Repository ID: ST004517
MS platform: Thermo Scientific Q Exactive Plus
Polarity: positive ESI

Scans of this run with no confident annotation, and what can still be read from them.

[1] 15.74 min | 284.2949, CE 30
{57.0705, 0.01} = C4H9+
{71.0861, 0.01} = C5H11+
{72.0450, 0.02} = C3H6NO+
{102.0914, 0.01} = C5H12NO+ (loss of C13H26)
{116.1069, 0.03} = C6H14NO+ (loss of C12H24)
{182.0275, 0.01}
{284.2950, 1.00} = C18H38NO+ (precursor)
Best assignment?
Tentatively N,N-dimethylhexadecanamide, CCCCCCCCCCCCCCCC(=O)N(C)C or a related isomer (C18H37NO, [M+H]+).
Ranked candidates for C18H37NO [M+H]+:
0.57 N,N-dimethylhexadecanamide, CCCCCCCCCCCCCCCC(=O)N(C)C
0.43 not listed

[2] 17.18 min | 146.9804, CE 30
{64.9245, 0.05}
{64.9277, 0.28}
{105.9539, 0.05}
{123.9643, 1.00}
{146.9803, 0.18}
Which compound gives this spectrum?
Reads as inorganic or metal-containing ion.

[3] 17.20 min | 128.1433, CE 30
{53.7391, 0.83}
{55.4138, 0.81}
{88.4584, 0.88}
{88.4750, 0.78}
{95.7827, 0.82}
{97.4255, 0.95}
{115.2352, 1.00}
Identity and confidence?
Ion formula C8H18N+; adduct and structure open. This scan alone may not settle the call. Much of the strong signal is not assigned to this ion.

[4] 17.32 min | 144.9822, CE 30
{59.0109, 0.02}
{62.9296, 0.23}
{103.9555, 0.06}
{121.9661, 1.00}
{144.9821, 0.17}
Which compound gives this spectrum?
Reads as inorganic or metal-containing ion.

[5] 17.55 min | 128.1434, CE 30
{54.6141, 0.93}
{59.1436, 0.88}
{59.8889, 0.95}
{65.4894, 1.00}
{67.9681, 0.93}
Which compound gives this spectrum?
Tentative composition C8H18N+. This scan alone may not settle the call. Much of the strong signal is not assigned to this ion.

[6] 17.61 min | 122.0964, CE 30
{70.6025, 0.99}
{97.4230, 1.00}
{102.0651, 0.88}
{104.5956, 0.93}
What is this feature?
Tentative composition C8H12N+. This scan alone may not settle the call. Much of the strong signal is not assigned to this ion.

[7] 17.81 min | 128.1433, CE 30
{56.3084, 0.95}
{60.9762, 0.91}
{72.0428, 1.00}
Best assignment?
Tentative composition C8H18N+. This scan alone may not settle the call. Much of the strong signal is not assigned to this ion.

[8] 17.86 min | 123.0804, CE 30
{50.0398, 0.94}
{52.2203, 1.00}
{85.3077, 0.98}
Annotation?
Tentative composition C8H11O+. This scan alone may not settle the call. Much of the strong signal is not assigned to this ion.

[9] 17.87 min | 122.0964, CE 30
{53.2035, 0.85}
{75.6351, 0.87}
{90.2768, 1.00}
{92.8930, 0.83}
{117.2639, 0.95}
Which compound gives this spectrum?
Tentative composition C8H12N+. This scan alone may not settle the call. Much of the strong signal is not assigned to this ion.

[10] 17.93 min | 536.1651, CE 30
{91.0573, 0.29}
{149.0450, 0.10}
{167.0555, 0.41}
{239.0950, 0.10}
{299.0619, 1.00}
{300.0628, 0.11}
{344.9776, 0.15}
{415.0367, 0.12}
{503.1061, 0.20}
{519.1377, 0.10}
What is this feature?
Reads as siloxane background ion.

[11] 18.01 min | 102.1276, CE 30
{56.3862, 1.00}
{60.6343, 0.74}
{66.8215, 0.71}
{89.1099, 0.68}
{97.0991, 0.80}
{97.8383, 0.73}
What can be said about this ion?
Tentative composition C6H16N+. This scan alone may not settle the call. Much of the strong signal is not assigned to this ion.

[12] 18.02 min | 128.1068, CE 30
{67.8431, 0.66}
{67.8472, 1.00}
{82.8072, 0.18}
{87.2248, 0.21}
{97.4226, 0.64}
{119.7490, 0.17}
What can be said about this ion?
Tentative composition C7H14NO+. This scan alone may not settle the call. Much of the strong signal is not assigned to this ion. The spectrum may be mixed.

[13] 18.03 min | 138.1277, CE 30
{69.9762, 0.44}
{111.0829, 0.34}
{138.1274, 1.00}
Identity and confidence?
Ion formula C9H16N+; adduct and structure open. This scan alone may not settle the call.

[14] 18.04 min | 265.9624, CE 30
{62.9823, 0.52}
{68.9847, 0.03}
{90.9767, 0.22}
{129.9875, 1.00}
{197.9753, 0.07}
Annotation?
Reads as inorganic or metal-containing ion.

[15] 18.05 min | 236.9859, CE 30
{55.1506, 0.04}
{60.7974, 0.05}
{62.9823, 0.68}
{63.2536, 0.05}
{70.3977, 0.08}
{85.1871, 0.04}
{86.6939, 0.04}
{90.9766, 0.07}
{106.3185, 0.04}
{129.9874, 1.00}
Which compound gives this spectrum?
Reads as inorganic or metal-containing ion.

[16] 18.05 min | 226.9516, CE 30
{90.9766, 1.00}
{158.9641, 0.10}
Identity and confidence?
Reads as salt cluster ion (C3H3O6Na4+).

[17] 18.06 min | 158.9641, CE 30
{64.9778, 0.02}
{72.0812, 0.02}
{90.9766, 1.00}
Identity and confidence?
Reads as inorganic or metal-containing ion.

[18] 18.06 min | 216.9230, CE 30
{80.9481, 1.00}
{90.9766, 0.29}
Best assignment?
Reads as salt cluster ion (C2H2O4ClNa4+).

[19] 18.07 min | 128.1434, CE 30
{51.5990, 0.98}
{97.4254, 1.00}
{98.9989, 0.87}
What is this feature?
Tentative composition C8H18N+. This scan alone may not settle the call. Much of the strong signal is not assigned to this ion.

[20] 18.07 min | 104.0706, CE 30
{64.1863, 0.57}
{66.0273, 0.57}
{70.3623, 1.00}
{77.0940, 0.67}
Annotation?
Tentative composition C4H10NO2+. Another ion of the same compound would help confirm this. Much of the strong signal is not assigned to this ion. The spectrum may be mixed.

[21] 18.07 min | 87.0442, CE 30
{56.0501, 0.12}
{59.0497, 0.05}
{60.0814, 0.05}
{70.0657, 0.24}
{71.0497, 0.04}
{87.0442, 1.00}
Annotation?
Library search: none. Formula: undetermined. Mass differences fit CO to 59.0497. Low-mass fragments fit 71.0497 C4H7O+, 59.0497 C3H7O+.

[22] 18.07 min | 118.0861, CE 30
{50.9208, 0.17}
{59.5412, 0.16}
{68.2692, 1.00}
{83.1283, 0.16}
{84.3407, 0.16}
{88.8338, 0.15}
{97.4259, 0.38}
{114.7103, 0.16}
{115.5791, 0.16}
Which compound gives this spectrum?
Tentative composition C5H12NO2+. This scan alone may not settle the call. Much of the strong signal is not assigned to this ion.

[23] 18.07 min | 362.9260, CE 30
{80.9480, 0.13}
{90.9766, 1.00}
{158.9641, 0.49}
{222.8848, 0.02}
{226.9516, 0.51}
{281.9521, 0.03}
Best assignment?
Reads as inorganic or metal-containing ion.

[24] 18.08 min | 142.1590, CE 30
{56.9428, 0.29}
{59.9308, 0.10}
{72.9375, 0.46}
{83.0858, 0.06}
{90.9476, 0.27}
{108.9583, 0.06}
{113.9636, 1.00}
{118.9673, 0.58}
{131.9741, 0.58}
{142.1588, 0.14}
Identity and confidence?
Tentative composition C9H20N+. Much of the strong signal is not assigned to this ion. The spectrum may be mixed.

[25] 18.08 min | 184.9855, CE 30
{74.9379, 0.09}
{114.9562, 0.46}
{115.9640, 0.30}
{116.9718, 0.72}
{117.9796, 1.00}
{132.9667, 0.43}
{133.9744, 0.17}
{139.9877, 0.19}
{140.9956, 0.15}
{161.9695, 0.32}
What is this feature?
Reads as inorganic or metal-containing ion.

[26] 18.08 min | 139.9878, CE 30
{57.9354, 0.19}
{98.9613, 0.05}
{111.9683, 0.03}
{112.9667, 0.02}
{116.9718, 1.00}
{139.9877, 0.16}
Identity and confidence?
Reads as inorganic or metal-containing ion.

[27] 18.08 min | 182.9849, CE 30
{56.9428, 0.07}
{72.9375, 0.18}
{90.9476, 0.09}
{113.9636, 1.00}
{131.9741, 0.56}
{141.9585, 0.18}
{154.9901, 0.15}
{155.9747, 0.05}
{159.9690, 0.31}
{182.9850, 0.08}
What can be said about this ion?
Reads as inorganic or metal-containing ion.

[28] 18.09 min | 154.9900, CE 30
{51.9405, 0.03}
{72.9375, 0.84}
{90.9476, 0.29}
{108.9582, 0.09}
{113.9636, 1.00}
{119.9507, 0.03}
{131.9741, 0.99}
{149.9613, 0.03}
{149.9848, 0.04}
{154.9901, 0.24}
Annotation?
Reads as inorganic or metal-containing ion.

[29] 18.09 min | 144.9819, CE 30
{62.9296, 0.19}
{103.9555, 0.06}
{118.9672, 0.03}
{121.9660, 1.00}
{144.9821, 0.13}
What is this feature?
Reads as inorganic or metal-containing ion.

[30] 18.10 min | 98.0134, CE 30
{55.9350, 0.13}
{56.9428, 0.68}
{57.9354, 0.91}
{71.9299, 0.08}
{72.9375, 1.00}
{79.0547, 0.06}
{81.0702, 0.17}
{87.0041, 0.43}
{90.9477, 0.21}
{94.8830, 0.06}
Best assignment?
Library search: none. Formula: undetermined. The spectrum may be mixed.
